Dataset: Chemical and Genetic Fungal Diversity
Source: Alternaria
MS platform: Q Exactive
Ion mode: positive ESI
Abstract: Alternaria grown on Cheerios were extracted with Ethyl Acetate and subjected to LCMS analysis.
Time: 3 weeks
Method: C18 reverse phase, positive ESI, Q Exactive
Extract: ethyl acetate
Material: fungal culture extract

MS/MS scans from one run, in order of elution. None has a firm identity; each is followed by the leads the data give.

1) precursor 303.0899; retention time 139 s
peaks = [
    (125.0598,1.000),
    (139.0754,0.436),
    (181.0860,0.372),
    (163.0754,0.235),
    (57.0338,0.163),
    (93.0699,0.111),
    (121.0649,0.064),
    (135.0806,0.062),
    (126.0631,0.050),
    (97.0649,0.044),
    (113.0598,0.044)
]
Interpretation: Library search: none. Ranked ion formulas (unconfirmed): C13H19O6S+, score 0.73. If right, neutral C13H18O6S, [M+H]+. If C13H19O6S+: assigned ions: 181.0860 C10H13O3+, 163.0754 C10H11O2+, 139.0754 C8H11O2+, 135.0806 C9H11O+, 125.0598 C7H9O2+, 121.0649 C8H9O+, 113.0598 C6H9O2+, 97.0649 C6H9O+, 93.0699 C7H9+, 57.0338 C3H5O+.

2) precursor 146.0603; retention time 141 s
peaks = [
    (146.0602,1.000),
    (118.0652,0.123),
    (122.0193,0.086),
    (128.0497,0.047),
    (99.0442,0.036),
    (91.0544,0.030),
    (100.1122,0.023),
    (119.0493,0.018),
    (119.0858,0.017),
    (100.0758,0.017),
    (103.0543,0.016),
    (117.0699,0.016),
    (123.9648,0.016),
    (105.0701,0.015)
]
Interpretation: Composition C9H8NO+; not identified further.

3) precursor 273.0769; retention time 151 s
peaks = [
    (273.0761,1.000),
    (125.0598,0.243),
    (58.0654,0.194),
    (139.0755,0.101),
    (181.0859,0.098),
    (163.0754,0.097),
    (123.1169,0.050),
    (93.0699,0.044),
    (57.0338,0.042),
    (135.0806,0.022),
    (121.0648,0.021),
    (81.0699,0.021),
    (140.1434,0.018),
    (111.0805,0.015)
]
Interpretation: Tentative composition C15H13O5+. A better scan would help confirm this.
